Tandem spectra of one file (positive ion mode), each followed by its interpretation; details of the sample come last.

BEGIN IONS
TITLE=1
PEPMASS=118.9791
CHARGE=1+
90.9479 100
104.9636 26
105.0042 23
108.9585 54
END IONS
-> Reads as inorganic or metal-containing ion. Elutes at 768 s.

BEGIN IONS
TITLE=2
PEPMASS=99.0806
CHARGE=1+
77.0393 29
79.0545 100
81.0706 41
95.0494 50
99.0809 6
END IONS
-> Ion C6H11O+, likely [M+H]+ of C6H10O; structure open. Elutes at 760 s.

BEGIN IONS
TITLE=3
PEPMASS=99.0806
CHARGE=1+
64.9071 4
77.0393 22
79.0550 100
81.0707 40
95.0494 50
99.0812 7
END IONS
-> Ion C6H11O+, likely [M+H]+ of C6H10O; structure open. Elutes at 763 s.

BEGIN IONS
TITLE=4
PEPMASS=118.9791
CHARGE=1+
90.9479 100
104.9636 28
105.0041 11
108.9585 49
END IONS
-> Reads as inorganic or metal-containing ion. Elutes at 754 s.

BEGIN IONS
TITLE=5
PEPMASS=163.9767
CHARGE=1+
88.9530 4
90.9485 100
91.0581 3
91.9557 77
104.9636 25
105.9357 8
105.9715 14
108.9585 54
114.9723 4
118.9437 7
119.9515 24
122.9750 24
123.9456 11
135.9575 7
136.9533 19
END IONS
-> Reads as inorganic or metal-containing ion. Elutes at 759 s.

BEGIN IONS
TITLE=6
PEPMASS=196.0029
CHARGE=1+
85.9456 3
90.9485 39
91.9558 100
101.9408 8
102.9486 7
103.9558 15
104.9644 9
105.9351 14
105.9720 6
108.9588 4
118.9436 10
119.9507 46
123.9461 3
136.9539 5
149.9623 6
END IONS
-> Reads as inorganic or metal-containing ion. Elutes at 757 s.

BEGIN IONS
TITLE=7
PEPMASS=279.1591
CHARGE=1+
84.9203 4
149.0235 100 C8H5O3+
219.0588 8
END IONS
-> Ion C16H23O4+, likely [M+H]+ of C16H22O4; structure open. Class: Benzene and substituted derivatives. Elutes at 766 s.
Chance of each structure for C16H22O4 [M+H]+: Diisobutyl phthalate, CC(C)COC(=O)c1ccccc1C(=O)OCC(C)C (26%); Dibutyl phthalate, CCCCOC(=O)c1ccccc1C(=O)OCCCC (8%); Octyl hydrogen phthalate, CCCCCCCCOC(=O)c1ccccc1C(=O)O (6%); not listed (60%)

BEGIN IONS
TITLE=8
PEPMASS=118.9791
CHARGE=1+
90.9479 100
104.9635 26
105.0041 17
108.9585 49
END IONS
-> Reads as inorganic or metal-containing ion. Elutes at 764 s.

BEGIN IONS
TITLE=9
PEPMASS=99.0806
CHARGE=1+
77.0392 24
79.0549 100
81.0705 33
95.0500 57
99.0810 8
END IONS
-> Ion C6H11O+, likely [M+H]+ of C6H10O; structure open. Elutes at 770 s.

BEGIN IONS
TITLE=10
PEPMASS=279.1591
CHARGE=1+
50.9753 4
123.8411 5
149.0235 100 C8H5O3+
181.1250 5
219.0583 7
END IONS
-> Ion C16H23O4+, likely [M+H]+ of C16H22O4; structure open. Elutes at 761 s.
Chance of each structure for C16H22O4 [M+H]+: Dibutyl phthalate, CCCCOC(=O)c1ccccc1C(=O)OCCCC (34%); Diisobutyl phthalate, CC(C)COC(=O)c1ccccc1C(=O)OCC(C)C (7%); Octyl hydrogen phthalate, CCCCCCCCOC(=O)c1ccccc1C(=O)O (5%); MEHP, CCCCC(CC)COC(=O)c1ccccc1C(=O)O (5%); not listed (49%)

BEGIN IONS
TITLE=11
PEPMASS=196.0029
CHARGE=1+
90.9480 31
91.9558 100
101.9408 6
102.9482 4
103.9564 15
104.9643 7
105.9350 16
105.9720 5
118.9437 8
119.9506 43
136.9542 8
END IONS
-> Reads as inorganic or metal-containing ion. Elutes at 764 s.

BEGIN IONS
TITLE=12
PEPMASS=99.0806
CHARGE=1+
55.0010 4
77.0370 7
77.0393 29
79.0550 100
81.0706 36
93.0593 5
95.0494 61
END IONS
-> Ion C6H11O+, likely [M+H]+ of C6H10O; structure open. Elutes at 767 s.

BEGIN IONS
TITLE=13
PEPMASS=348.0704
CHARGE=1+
78.8790 5
81.9323 5
97.0290 5 C5H5O2+
136.0621 100 C5H6N5+
243.8578 6
261.8700 7
END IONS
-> Tentatively adenosine 5'-monophosphate, Nc1ncnc2c1ncn2C1OC(COP(=O)(O)O)C(O)C1O (C10H14N5O7P, [M+H]+). Elutes at 759 s.
Chance of each structure for C10H14N5O7P [M+H]+: adenosine 5'-monophosphate, Nc1ncnc2c1ncn2C1OC(COP(=O)(O)O)C(O)C1O (61%); 2'-Adenylic acid, Nc1ncnc2c1ncn2C1OC(CO)C(O)C1OP(=O)(O)O (5%); 7-(5-O-phosphono-ribofuranosyl)-7H-purin-2-amine, N=c1nc2ncn(C3OC(COP(=O)(O)O)C(O)C3O)c2c[nH]1 (3%); 3'-AMP, Nc1ncnc2c1ncn2C1OC(CO)C(OP(=O)(O)O)C1O (3%); not listed (28%)

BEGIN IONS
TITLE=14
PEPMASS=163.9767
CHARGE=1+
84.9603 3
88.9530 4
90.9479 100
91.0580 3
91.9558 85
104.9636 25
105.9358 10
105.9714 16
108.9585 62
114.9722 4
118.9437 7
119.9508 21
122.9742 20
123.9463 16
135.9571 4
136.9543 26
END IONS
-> Reads as inorganic or metal-containing ion. Elutes at 762 s.

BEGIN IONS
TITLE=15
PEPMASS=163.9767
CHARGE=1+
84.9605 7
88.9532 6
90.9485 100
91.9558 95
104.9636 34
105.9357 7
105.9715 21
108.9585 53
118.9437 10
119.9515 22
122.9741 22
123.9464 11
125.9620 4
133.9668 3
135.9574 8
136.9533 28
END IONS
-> Reads as inorganic or metal-containing ion. Elutes at 755 s.

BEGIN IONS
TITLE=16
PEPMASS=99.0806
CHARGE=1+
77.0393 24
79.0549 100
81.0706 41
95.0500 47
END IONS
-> Ion C6H11O+, likely [M+H]+ of C6H10O; structure open. Elutes at 756 s.

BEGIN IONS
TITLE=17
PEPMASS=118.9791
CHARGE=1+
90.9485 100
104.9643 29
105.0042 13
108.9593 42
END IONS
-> Reads as inorganic or metal-containing ion. Elutes at 761 s.

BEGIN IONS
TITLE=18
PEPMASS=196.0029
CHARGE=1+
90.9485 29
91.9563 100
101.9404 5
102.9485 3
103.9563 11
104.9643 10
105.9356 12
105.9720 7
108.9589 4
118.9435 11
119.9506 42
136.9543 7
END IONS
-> Reads as inorganic or metal-containing ion. Elutes at 771 s.

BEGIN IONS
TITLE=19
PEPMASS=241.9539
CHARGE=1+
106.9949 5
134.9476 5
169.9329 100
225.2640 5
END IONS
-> Reads as inorganic or metal-containing ion. Elutes at 770 s.

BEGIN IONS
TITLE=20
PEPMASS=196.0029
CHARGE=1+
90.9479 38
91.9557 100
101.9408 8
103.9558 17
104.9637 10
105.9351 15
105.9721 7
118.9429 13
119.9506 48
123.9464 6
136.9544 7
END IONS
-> Reads as inorganic or metal-containing ion. Elutes at 752 s.

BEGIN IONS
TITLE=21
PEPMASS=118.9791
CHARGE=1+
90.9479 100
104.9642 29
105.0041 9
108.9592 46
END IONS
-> Reads as inorganic or metal-containing ion. Elutes at 757 s.

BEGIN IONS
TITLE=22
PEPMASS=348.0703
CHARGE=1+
52.0093 5
109.0303 5
109.0580 5
136.0619 100 C5H6N5+
137.8599 5
158.8908 6
296.9864 5
305.8596 7
339.2294 5
END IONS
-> Ion C10H15N5O7P+, likely [M+H]+ of C10H14N5O7P; structure open. Elutes at 765 s.
Chance of each structure for C10H14N5O7P [M+H]+: 2'-Adenylic acid, Nc1ncnc2c1ncn2C1OC(CO)C(O)C1OP(=O)(O)O (30%); 3'-AMP, Nc1ncnc2c1ncn2C1OC(CO)C(OP(=O)(O)O)C1O (6%); adenosine 5'-monophosphate, Nc1ncnc2c1ncn2C1OC(COP(=O)(O)O)C(O)C1O (4%); not listed (60%)

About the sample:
Instrument: Thermo Fusion
Run type: standard
Material: metabolite standards
Project: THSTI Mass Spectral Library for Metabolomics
Tags: metabolomics, standards
